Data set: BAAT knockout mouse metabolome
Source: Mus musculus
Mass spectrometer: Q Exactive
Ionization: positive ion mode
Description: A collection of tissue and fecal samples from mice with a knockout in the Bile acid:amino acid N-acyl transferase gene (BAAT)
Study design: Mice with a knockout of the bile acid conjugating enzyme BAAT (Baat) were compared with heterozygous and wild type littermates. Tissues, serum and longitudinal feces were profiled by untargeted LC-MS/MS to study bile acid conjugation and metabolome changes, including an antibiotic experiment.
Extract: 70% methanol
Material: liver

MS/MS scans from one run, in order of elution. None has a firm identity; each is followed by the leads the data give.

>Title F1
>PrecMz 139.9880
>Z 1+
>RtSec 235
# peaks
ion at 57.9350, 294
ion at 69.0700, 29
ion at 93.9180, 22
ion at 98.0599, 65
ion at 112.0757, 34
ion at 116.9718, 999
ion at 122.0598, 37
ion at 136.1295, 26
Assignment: Reads as inorganic or metal-containing ion. This scan alone may not settle the call.

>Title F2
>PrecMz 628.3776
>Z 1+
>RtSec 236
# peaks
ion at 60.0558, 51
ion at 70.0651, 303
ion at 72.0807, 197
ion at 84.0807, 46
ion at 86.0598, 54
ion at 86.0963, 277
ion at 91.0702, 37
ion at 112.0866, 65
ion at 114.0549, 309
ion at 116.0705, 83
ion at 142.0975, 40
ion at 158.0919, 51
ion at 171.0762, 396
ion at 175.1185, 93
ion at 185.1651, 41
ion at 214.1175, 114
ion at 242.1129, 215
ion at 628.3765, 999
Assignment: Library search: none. No confident formula. Low-mass fragments fit 171.0762 C7H11N2O3+, 158.0919 C6H12N3O2+, 142.0975 C6H12N3O+, 116.0705 C5H10NO2+, 114.0549 C5H8NO2+, 112.0866 C5H10N3+, 86.0963 C5H12N+, 86.0598 C4H8NO+, 84.0807 C5H10N+, 72.0807 C4H10N+, 70.0651 C4H8N+.

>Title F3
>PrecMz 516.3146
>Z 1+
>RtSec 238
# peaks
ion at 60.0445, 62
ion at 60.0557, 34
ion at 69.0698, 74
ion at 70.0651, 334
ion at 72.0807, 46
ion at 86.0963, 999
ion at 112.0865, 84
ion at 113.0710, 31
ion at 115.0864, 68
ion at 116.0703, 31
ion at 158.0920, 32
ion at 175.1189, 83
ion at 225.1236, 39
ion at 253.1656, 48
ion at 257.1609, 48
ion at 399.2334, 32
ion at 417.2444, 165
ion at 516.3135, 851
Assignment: Likely formula C22H41N7O7 ([M+H]+, ion C22H42N7O7+).
Fragment ions: m/z 516.3135 C22H42N7O7+ (precursor); m/z 417.2444 C17H33N6O6+; m/z 257.1609 C11H21N4O3+; m/z 253.1656 C12H21N4O2+; m/z 175.1189 C6H15N4O2+; m/z 115.0864 C5H11N2O+; m/z 112.0865 C5H10N3+; m/z 86.0963 C5H12N+; m/z 72.0807 C4H10N+; m/z 70.0651 C4H8N+; m/z 69.0698 C5H9+; m/z 60.0445 C2H6NO+

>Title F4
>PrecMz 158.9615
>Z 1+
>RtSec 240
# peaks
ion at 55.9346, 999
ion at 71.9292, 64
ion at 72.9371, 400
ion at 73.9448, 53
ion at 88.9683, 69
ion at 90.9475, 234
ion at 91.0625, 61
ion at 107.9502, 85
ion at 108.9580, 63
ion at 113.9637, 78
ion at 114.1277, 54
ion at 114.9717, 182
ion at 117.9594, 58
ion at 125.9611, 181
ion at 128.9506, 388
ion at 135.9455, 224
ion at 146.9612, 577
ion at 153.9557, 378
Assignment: Reads as inorganic or metal-containing ion.

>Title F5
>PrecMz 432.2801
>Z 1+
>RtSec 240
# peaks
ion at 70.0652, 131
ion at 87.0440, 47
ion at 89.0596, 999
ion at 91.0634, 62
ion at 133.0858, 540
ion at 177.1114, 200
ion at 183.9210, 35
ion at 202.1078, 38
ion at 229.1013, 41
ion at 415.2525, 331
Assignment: [M+NH4]+ of C18H38O10, probably Nonaethylene glycol, OCCOCCOCCOCCOCCOCCOCCOCCOCCO. Class: Organooxygen compounds.
Fragment ions: m/z 415.2525 C18H39O10+; m/z 177.1114 C8H17O4+ (piece *CCOCCOCCOCCO); m/z 133.0858 C6H13O3+ (piece *CCOCCOCCO); m/z 89.0596 C4H9O2+ (piece *CCOCCO); m/z 87.0440 C4H7O2+
Structure candidates for C18H38O10 [M+NH4]+, most likely first: Nonaethylene glycol, OCCOCCOCCOCCOCCOCCOCCOCCOCCO 86%; other 14%

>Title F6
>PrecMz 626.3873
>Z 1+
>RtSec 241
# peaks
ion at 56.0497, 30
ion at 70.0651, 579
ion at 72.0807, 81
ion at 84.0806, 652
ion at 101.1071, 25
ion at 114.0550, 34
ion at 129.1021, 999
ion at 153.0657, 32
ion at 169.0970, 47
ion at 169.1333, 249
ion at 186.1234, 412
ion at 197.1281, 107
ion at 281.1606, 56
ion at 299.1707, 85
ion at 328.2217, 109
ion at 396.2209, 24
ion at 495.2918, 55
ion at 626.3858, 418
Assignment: Likely formula C29H51N7O8 ([M+H]+, ion C29H52N7O8+).
Fragment ions: m/z 626.3858 C29H52N7O8+ (precursor); m/z 495.2918 C23H39N6O6+; m/z 281.1606 C13H21N4O3+; m/z 197.1281 C10H17N2O2+; m/z 186.1234 C8H16N3O2+; m/z 169.1333 C9H17N2O+; m/z 169.0970 C8H13N2O2+; m/z 84.0806 C5H10N+; m/z 72.0807 C4H10N+; m/z 70.0651 C4H8N+

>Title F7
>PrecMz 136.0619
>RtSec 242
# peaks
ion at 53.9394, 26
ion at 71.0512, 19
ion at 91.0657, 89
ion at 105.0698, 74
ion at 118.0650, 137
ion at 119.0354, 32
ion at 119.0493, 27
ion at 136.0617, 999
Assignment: Ion formula probably C5H6N5+.

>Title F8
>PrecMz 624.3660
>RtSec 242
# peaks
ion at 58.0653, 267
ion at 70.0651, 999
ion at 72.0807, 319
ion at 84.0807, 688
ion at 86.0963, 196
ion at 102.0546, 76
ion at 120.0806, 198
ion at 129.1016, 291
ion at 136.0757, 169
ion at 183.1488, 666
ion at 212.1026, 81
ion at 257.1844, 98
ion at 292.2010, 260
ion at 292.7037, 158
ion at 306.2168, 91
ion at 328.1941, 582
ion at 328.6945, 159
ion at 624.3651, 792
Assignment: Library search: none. No confident formula. Low-mass fragments fit 136.0757 C8H10NO+, 102.0546 C4H8NO2+, 86.0963 C5H12N+, 84.0807 C5H10N+, 72.0807 C4H10N+, 70.0651 C4H8N+, 58.0653 C3H8N+.

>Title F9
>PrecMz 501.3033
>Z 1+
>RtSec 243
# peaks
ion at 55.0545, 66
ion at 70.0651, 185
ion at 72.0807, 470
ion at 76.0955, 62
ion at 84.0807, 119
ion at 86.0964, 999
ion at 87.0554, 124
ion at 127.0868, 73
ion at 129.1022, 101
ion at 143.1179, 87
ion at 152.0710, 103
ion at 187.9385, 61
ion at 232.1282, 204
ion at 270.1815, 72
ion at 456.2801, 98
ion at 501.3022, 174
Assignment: Likely formula C22H40N6O7 ([M+H]+, ion C22H41N6O7+).
Fragment ions: m/z 501.3022 C22H41N6O7+ (precursor); m/z 456.2801 C21H38N5O6+; m/z 270.1815 C13H24N3O3+; m/z 232.1282 C9H18N3O4+; m/z 152.0710 C8H10NO2+; m/z 143.1179 C7H15N2O+; m/z 127.0868 C6H11N2O+; m/z 87.0554 C3H7N2O+; m/z 86.0964 C5H12N+; m/z 84.0807 C5H10N+; m/z 72.0807 C4H10N+; m/z 70.0651 C4H8N+; m/z 55.0545 C4H7+
Structure candidates for C22H40N6O7 [M+H]+, most likely first: CC(C)CC(NC(=O)CNC(=O)C(N)C(C)C)C(=O)NC(CC(N)=O)C(=O)NC(C(=O)O)C(C)C (in silico) 18%; other 82%

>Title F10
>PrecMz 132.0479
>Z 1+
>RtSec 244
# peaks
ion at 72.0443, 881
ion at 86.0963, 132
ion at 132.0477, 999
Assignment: Composition C5H10NOS+; not identified further. May be an in-source fragment.
Fragment ions: m/z 132.0477 C5H10NOS+ (precursor); m/z 72.0443 C3H6NO+

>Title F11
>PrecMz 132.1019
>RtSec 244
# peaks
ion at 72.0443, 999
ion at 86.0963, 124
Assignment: Likely formula C6H13NO2 ([M+H]+, ion C6H14NO2+). This scan alone may not settle the call.
Fragment ions: m/z 86.0963 C5H12N+; m/z 72.0443 C3H6NO+

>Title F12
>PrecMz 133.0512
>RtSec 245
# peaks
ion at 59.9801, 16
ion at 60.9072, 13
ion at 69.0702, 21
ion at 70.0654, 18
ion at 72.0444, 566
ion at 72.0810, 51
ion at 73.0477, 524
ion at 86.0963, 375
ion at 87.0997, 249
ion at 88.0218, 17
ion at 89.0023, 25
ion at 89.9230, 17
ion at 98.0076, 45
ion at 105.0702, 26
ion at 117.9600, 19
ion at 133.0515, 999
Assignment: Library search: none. No confident formula. Low-mass fragments fit 72.0810 C4H10N+, 72.0444 C3H6NO+.

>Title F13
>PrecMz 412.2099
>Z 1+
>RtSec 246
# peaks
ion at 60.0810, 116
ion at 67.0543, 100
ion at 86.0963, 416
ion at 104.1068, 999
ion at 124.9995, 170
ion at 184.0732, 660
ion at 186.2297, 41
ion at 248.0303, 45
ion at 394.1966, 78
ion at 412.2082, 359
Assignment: A weak lead: LPC 9:1;O, C17H34NO8P, [M+H]+.
Fragment ions: m/z 412.2082 C17H35NO8P+ (precursor); m/z 184.0732 C5H15NO4P+; m/z 124.9995 C2H6O4P+; m/z 104.1068 C5H14NO+; m/z 86.0963 C5H12N+; m/z 67.0543 C5H7+; m/z 60.0810 C3H10N+

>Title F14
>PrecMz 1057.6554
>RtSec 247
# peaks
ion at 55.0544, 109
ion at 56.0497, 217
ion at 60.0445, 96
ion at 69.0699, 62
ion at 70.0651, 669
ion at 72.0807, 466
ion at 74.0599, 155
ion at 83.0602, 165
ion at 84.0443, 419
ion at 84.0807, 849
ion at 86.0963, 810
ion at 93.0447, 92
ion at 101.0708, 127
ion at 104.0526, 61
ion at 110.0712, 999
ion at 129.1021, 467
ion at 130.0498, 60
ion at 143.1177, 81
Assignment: Likely formula C24H44N6O7 ([2M+H]+, ion C48H89N12O14+). Another ion of the same compound would help confirm this.
Fragment ions: m/z 143.1177 C7H15N2O+; m/z 130.0498 C5H8NO3+; m/z 110.0712 C5H8N3+; m/z 101.0708 C4H9N2O+; m/z 93.0447 C5H5N2+; m/z 86.0963 C5H12N+; m/z 84.0807 C5H10N+; m/z 84.0443 C4H6NO+; m/z 83.0602 C4H7N2+; m/z 74.0599 C3H8NO+; m/z 72.0807 C4H10N+; m/z 70.0651 C4H8N+; m/z 69.0699 C5H9+; m/z 60.0445 C2H6NO+; m/z 56.0497 C3H6N+; m/z 55.0544 C4H7+

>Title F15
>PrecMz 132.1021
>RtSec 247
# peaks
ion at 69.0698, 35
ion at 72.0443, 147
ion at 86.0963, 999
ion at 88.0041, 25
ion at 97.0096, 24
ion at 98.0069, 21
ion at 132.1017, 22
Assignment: [M+H]+ of C6H13NO2; a weak lead is Leucine, CC(C)CC(N)C(=O)O or something close to it. Class: Carboxylic acids and derivatives.
Fragment ions: m/z 132.1017 C6H14NO2+ (precursor); m/z 86.0963 C5H12N+; m/z 72.0443 C3H6NO+
Structure candidates for C6H13NO2 [M+H]+, most likely first: Leucine, CC(C)CC(N)C(=O)O 68%; Isoleucine, CCC(C)C(N)C(=O)O 4%; other 28%
